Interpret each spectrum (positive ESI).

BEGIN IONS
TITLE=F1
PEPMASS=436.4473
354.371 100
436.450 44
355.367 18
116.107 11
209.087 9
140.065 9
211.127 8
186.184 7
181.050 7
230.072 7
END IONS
Best ion formula, uncertain: C29H58NO+. This scan alone may not settle the call. Estimated probability 0.79. Retention 10.3 min.

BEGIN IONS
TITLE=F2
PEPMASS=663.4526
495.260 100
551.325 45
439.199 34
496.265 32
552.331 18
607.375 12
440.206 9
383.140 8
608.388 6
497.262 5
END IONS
[M+H]+ of C42H63O4P, probably Tris(2,4-di-tert-butylphenyl)phosphate, CC(C)(C)c1ccc(OP(=O)(Oc2ccc(C(C)(C)C)cc2C(C)(C)C)Oc2ccc(C(C)(C)C)cc2C(C)(C)C)c(C(C)(C)C)c1. Some main peaks are unassigned, so the spectrum may be mixed. Retention 10.4 min.

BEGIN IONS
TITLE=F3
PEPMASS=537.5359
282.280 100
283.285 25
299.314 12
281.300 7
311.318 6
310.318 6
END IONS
Tentatively N-[2-(hexadecanoylamino)ethyl]hexadecanamide, CCCCCCCCCCCCCCCC(=O)NCCNC(=O)CCCCCCCCCCCCCCC or a related isomer (C34H68N2O2, [M+H]+). Estimated probability 0.64. Retention 10.4 min.
Structure candidates for C34H68N2O2 [M+H]+, most likely first: N-[2-(hexadecanoylamino)ethyl]hexadecanamide, CCCCCCCCCCCCCCCC(=O)NCCNC(=O)CCCCCCCCCCCCCCC (0.64); none of these (0.36)

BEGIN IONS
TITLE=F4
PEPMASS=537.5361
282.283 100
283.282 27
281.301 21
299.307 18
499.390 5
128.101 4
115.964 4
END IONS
The ion is C34H69N2O2+. This scan alone may not settle the call. Some main peaks are unassigned, so the spectrum may be mixed. Retention 10.4 min.

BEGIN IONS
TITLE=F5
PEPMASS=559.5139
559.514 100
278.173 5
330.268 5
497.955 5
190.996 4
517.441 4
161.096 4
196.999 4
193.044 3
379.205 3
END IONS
Best ion formula, uncertain: C34H68N2NaO2+. This ion alone may not settle the call. Retention 10.5 min.

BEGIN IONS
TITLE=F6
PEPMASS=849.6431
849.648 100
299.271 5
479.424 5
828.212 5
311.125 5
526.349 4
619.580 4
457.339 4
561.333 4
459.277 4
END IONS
Best ion formula, uncertain: C48H90NaO10+. This ion alone may not settle the call. Retention 10.7 min.

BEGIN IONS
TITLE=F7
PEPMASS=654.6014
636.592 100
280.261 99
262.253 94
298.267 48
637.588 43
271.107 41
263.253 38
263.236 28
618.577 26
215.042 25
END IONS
Neutral losses: H2O to 636.592, 2 H2O to 618.577. A weak lead: Cer 40:1;O4, C40H79NO5, [M+H]+. Estimated probability 0.57. Retention 10.8 min.

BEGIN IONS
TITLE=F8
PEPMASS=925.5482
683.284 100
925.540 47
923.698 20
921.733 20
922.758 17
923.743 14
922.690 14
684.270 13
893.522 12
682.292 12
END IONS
Neutral losses: CH4O to 893.522. Retention 10.9 min.

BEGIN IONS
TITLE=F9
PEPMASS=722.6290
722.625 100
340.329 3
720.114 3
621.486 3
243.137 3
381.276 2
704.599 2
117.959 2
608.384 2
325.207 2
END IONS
The ion is C42H85NNaO6+. This ion alone may not settle the call. Retention 11.6 min.

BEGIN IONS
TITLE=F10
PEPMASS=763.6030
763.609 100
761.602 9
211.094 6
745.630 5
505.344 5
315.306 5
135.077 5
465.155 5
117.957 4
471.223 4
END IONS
Not annotated. Retention 11.6 min.

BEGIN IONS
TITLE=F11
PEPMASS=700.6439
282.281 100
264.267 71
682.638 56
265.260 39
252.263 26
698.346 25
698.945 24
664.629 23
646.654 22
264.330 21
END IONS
The ion is C42H86NO6+. Retention 11.6 min.

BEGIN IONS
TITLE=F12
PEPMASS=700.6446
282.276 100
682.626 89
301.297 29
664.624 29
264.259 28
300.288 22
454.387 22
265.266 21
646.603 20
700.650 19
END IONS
Neutral losses: 2 H2O to 664.624. Main product ions: 664.624 C42H82NO4+, 646.603 C38H80NO6+, 300.288 C18H38NO2+. Best ion formula, uncertain: C42H86NO6+. Retention 11.6 min.

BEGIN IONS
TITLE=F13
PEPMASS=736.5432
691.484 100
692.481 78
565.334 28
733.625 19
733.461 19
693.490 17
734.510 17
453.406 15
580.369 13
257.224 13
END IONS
Neutral losses: C2H7N to 691.484. Candidate ion formulas, none certain: C39H79NO9P+ 0.11. Retention 11.6 min.

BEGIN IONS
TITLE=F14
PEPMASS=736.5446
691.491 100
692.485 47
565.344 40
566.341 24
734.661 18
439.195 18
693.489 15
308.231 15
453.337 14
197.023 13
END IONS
Neutral losses: C2H7N to 691.491. Retention 11.7 min.

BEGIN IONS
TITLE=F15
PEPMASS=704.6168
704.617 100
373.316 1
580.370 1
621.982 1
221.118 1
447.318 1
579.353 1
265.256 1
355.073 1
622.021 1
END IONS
Best ion formula, uncertain: C42H83NNaO5+. This ion alone may not settle the call. Retention 11.8 min.

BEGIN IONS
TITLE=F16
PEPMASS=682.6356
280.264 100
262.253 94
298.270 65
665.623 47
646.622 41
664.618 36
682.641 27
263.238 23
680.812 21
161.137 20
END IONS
A weak lead: Cer 42:1;O4, C42H83NO5, [M+H]+. Retention 11.8 min.

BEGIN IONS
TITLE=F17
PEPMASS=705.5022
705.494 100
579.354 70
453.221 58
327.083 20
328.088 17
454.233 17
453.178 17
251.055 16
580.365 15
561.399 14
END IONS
Best ion formula, uncertain: C45H70O4P+. This scan alone may not settle the call. Retention 12.1 min.

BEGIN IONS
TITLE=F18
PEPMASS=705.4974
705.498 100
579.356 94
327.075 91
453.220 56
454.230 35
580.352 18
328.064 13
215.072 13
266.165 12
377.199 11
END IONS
Best ion formula, uncertain: C45H70O4P+. This scan alone may not settle the call. Estimated probability 0.60. Retention 12.1 min.

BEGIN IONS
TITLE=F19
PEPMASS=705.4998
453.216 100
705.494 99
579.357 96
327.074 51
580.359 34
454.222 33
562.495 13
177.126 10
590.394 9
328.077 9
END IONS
Peaks explained: 579.357 C36H52O4P+, 453.216 C27H34O4P+, 177.126 C12H17O+. Best ion formula, uncertain: C45H70O4P+. Estimated probability 0.64. Retention 12.2 min.
Structure candidates for C45H69O4P [M+H]+, most likely first: tris(4-nonylphenyl) phosphate, CCCCCCCCCc1ccc(OP(=O)(Oc2ccc(CCCCCCCCC)cc2)Oc2ccc(CCCCCCCCC)cc2)cc1 (0.06); tris(2-nonylphenyl) phosphate, CCCCCCCCCc1ccccc1OP(=O)(Oc1ccccc1CCCCCCCCC)Oc1ccccc1CCCCCCCCC (0.04); none of these (0.90)

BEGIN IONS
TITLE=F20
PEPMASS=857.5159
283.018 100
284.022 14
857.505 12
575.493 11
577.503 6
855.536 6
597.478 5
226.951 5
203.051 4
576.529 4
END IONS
Peaks explained: 577.503 C33H69O7+, 283.018 C6H13NaO9P+. Probably PI 34:2, C43H79O13P, as [M+Na]+. Estimated probability 0.74. Retention 12.2 min.

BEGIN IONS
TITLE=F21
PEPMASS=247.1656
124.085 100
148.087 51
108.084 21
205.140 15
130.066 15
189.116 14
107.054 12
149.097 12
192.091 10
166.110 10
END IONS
Best ion formula, uncertain: C12H19N6+. This scan alone may not settle the call. Some main peaks are unassigned, so the spectrum may be mixed. Retention 12.3 min.

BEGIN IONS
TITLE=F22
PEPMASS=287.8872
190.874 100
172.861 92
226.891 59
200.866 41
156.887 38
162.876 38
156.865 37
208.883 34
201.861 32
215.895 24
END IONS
Best ion formula, uncertain: C4H5Cl2KNO5S+. This scan alone may not settle the call. Some main peaks are unassigned, so the spectrum may be mixed. Retention 12.5 min.

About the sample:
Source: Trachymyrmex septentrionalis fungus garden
Mass spectrometer: maXis
Latitude and longitude as deposited: 32.55 N, 82.12 W
Extract: dichloromethane-methanol 2:1
Method: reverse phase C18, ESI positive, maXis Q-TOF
Material: fungus garden
Dataset: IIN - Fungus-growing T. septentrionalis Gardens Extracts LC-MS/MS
